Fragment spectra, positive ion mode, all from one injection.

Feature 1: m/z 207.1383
strong (>30%): 95.0855 [C7H11+ (loss of C6H8O2)] 123.0802 [C8H11O+ (loss of C5H8O)] 149.0963 [C10H13O+ (loss of C3H6O)]
medium (5-30%): 67.0550 [C5H7+ (loss of C8H12O2)] 91.0541 [C7H7+ (loss of C6H12O2)] 93.0704 [C7H9+ (loss of C6H10O2)] 105.0697 [C8H9+ (loss of C5H10O2)] 107.0857 [C8H11+ (loss of C5H8O2)] 109.0646 [C7H9O+ (loss of C6H10O)] 119.0858 [C9H11+ (loss of C4H8O2)] 121.0635 121.1019 [C9H13+ (loss of C4H6O2)] 123.1145 131.0862 [C10H11+ (loss of C3H8O2)] 133.1017 [C10H13+ (loss of C3H6O2)] 147.0810 [C10H11O+ (loss of C3H8O)] 147.1170 [C11H15+ (loss of C2H4O2)] 159.0794 161.1329 [C12H17+ (loss of CH2O2)] 174.1050
weak (<5%): 79.0548 [C6H7+ (loss of C7H12O2)] 105.0450 117.0704 [C9H9+ (loss of C4H10O2)] 137.0956 [C9H13O+ (loss of C4H6O)] 139.0764
Which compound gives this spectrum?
Ion C13H19O2+, likely [M+H]+ of C13H18O2; structure open. Confidence 0.82. RT 190 s.
Ranked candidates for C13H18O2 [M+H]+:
4-Oxo-b-ionone, CC(=O)C=CC1=C(C)C(=O)CCC1(C)C (6%)
3,5,5-trimethyl-4-[(E)-3-oxobut-1-enyl]cyclohex-3-en-1-one, CC(=O)C=CC1=C(C)CC(=O)CC1(C)C (4%)
none of these (90%)

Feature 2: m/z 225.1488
strong (>30%): 95.0855 [C7H11+ (loss of C6H10O3)] 123.0800 [C8H11O+ (loss of C5H10O2)] 149.0954 [C10H13O+ (loss of C3H8O2)]
medium (5-30%): 67.0544 [C5H7+ (loss of C8H14O3)] 79.0538 [C6H7+ (loss of C7H14O3)] 81.0698 [C6H9+ (loss of C7H12O3)] 91.0531 93.0700 [C7H9+ (loss of C6H12O3)] 96.0906 105.0701 [C8H9+ (loss of C5H12O3)] 107.0864 [C8H11+ (loss of C5H10O3)] 109.0638 [C7H9O+ (loss of C6H12O2)] 119.0858 [C9H11+ (loss of C4H10O3)] 120.0925 121.0640 [C8H9O+ (loss of C5H12O2)] 121.1015 [C9H13+ (loss of C4H8O3)] 123.1179 124.0853 125.0958 [C8H13O+ (loss of C5H8O2)] 133.1020 [C10H13+ (loss of C3H8O3)] 137.0979 139.0759 [C8H11O2+ (loss of C5H10O)] 141.0909 [C8H13O2+ (loss of C5H8O)] 145.0999 147.1174 [C11H15+ (loss of C2H6O3)] 151.1091 153.0907 [C9H13O2+ (loss of C4H8O)] 156.0950 161.1318 [C12H17+ (loss of CH2O2 + H2O)] 165.1261
weak (<5%): 95.0498 [C6H7O+ (loss of C7H14O2)] 106.0761 117.0708 [C9H9+ (loss of C4H12O3)] 135.1120 151.0711 159.0827
Annotation?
Ion C13H21O3+, likely [M+H]+ of C13H20O3; structure open. Confidence 0.89. RT 191 s.

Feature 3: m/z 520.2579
strong (>30%): 201.1638 [C15H21+] 203.1794 [C15H23+] 322.1843 [C18H28NO2S+ (loss of C6H14O7)]
medium (5-30%): 95.0855 [C7H11+] 107.0862 [C8H11+] 119.0851 [C9H11+] 121.1012 [C9H13+] 133.1010 [C10H13+] 145.1011 [C11H13+] 147.1170 [C11H15+] 159.1173 [C12H15+] 161.1325 [C12H17+] 173.1338 199.1487 [C15H19+] 202.1680 204.1828 221.1896 [C15H25O+] 233.1359 [C15H21S+] 235.1512 [C15H23S+] 305.1592 [C14H25O7+] 323.1875 342.2096 [C18H32NO3S+ (loss of C6H10O6)]
weak (<5%): 105.0695 [C8H9+] 131.0847 [C10H11+] 234.1400 253.1621 [C15H25OS+] 459.1828
Which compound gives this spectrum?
Ion formula probably C24H42NO9S+. Confidence 0.70. RT 193 s.

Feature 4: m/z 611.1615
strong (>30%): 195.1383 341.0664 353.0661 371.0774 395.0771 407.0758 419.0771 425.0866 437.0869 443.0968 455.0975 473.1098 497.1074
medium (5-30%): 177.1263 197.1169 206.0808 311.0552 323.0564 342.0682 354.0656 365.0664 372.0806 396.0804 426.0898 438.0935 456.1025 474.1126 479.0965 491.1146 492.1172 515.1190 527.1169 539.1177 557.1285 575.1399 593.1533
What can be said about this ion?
The ion is C27H31O16+. RT 193 s.

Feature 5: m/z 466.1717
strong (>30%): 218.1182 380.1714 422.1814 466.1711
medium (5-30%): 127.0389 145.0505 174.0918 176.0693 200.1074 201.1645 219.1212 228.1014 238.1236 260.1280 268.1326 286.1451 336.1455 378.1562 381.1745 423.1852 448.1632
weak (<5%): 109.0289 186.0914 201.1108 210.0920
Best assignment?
Formula candidates: C19H30N3NaO7P+ (88% of fragment height). Neutral losses: CO2 to 422.1814, C3H2O3 to 380.1714. Small ions: 127.0389 C6H7O3+. RT 195 s.

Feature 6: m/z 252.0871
strong (>30%): 120.0806 [C8H10N+ (loss of C4H4O5)] 146.0600 [C9H8NO+ (loss of C3H6O4)]
medium (5-30%): 103.0545 [C8H7+ (loss of C4H7NO5)] 118.0651 [C8H8N+ (loss of C4H6O5)] 121.0853 188.0708 [C11H10NO2+ (loss of CH2O2 + H2O)] 206.0811 [C11H12NO3+ (loss of CH2O2)]
weak (<5%): 128.0497 [C9H6N+ (loss of C3H8O5)] 147.0628
What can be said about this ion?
[M+H]+ of C12H13NO5; best candidate, uncertain: n-carboxyacetyl-d-phenylalanine, O=C(O)CC(=O)NC(Cc1ccccc1)C(=O)O. Confidence 0.52. RT 195 s.
Ranked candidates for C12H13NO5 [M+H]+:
n-carboxyacetyl-d-phenylalanine, O=C(O)CC(=O)NC(Cc1ccccc1)C(=O)O (52%)
none of these (48%)

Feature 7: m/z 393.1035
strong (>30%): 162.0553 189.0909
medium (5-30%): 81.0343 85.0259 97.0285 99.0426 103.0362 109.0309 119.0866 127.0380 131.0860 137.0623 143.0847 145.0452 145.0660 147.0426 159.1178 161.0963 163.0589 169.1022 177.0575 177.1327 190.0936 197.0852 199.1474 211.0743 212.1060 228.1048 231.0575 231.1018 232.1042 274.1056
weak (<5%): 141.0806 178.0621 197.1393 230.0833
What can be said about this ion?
Small ions: 131.0860 C10H11+, 97.0285 C5H5O2+. RT 198 s.

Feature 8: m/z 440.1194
strong (>30%): 192.0657 [C10H10NO3+]
medium (5-30%): 177.0444 193.0688
Annotation?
Ion C19H22NO11+, likely [M+H]+ of C19H21NO11; structure open. Class: Organooxygen compounds. Confidence 0.84. RT 200 s.

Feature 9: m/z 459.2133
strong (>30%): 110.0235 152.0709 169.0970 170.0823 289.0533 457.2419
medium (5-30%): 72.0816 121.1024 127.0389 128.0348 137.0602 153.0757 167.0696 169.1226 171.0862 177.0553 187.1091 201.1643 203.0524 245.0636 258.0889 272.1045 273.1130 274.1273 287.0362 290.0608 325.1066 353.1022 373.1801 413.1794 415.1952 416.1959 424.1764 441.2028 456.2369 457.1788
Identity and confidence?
Small ions: 169.1226 C10H17O2+, 169.0970 C8H13N2O2+, 152.0709 C8H10NO2+, 137.0602 C8H9O2+, 128.0348 C5H6NO3+, 127.0389 C6H7O3+, 110.0235 C5H4NO2+. RT 202 s.

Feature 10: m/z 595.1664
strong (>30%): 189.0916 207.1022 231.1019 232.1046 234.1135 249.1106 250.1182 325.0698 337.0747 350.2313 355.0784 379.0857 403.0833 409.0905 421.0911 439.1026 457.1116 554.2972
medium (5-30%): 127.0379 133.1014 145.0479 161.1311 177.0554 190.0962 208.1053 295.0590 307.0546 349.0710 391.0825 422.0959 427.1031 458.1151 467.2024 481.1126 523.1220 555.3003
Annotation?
The ion is C27H31O15+. RT 204 s.

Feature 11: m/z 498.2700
strong (>30%): 127.0390 [C6H7O3+] 145.0496 [C6H9O4+] 151.0392 [C8H7O3+] 160.0759 [C10H10NO+] 231.0501 [C9H11O7+] 234.1130 [C13H16NO3+] 496.2903 498.2650 [C25H40NO9+ precursor]
medium (5-30%): 85.0278 [C4H5O2+] 87.0075 [C3H3O3+] 97.0269 99.0424 105.0179 [C3H5O4+] 109.0280 [C6H5O2+] 128.0676 130.0868 146.0599 147.1170 [C11H15+] 148.0750 159.0320 [C9H5NO2+•] 159.1163 [C12H15+] 161.1320 [C12H17+] 169.0491 [C8H9O4+] 177.1272 [C12H17O+] 187.0610 [C8H11O5+] 189.0423 [C10H7NO3+•] 192.0650 [C10H10NO3+] 212.1075 [C14H14NO+] 215.1423 [C15H19O+] 217.1615 235.1189 274.1285 [C12H20NO6+] 292.1374 310.1090 320.2209 [C19H30NO3+ (loss of C6H10O6)] 334.2385 [C20H32NO3+ (loss of C5H8O6)]
Identity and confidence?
Ion formula probably C25H40NO9+. Confidence 0.56. RT 205 s.

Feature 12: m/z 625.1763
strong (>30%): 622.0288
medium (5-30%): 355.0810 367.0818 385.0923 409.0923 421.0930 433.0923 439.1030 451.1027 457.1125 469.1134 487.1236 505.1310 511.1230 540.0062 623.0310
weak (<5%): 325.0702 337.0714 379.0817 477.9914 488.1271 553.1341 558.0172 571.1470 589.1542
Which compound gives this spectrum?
The ion is C28H33O16+. Much of the strong signal is not assigned to this ion. RT 206 s.

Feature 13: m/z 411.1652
strong (>30%): 135.0802 [C9H11O+] 189.0560 189.0910 [C12H13O2+] 207.1020 [C12H15O3+] 231.1027
medium (5-30%): 97.0293 [C5H5O2+] 107.0824 119.0858 [C9H11+] 127.0382 [C6H7O3+] 131.0867 133.1020 [C10H13+] 135.0448 [C8H7O2+] 145.0492 [C6H9O4+] 145.1017 [C11H13+] 147.0425 147.1181 149.0946 157.1020 [C12H13+] 159.1178 161.0952 [C11H13O+] 161.1324 [C12H17+] 162.0543 173.0970 [C12H13O+] 175.1092 175.1480 [C13H19+] 177.0562 177.1234 190.0946 207.0694 208.1053 215.1428 [C15H19O+ (loss of C5H8O8)] 217.1596 [C15H21O+ (loss of C5H6O8)] 233.1532 [C15H21O2+ (loss of C5H6O7)] 235.1699 [C15H23O2+ (loss of C5H4O7)] 247.0984 409.1874
Annotation?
Ion formula probably C20H27O9+. Confidence 0.89. RT 207 s.

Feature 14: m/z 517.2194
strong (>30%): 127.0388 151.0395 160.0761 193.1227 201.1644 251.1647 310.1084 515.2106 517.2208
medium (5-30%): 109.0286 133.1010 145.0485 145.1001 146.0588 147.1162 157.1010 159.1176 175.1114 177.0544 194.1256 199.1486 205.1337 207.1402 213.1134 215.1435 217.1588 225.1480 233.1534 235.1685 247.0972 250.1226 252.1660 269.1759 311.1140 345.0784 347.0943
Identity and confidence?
Small ions: 157.1010 C12H13+, 147.1162 C11H15+, 133.1010 C10H13+, 127.0388 C6H7O3+, 109.0286 C6H5O2+. RT 208 s.

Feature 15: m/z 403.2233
strong (>30%): 177.0547 [C10H9O3+] 248.1281 [C14H18NO3+ (loss of C8H13NO2)] 403.2234 [C22H31N2O5+ precursor]
medium (5-30%): 145.0283 [C9H5O2+] 156.1021 [C8H14NO2+] 178.0587 249.1308
What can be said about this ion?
Ion formula probably C22H31N2O5+. Confidence 0.51. RT 208 s.

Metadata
Source given for the study: food metagenome
Acquired on: maXis
Preparation in this study: Standard ethanol extraction; C18 reversed-phase UHPLC; Bruker maXis Impact QTOF, positive polarity data-dependent LC-MS/MS.
Extract: ethanol
Method: dilution 1x
Title: GFOP - Food - Plate16 fruit/veg
Tags: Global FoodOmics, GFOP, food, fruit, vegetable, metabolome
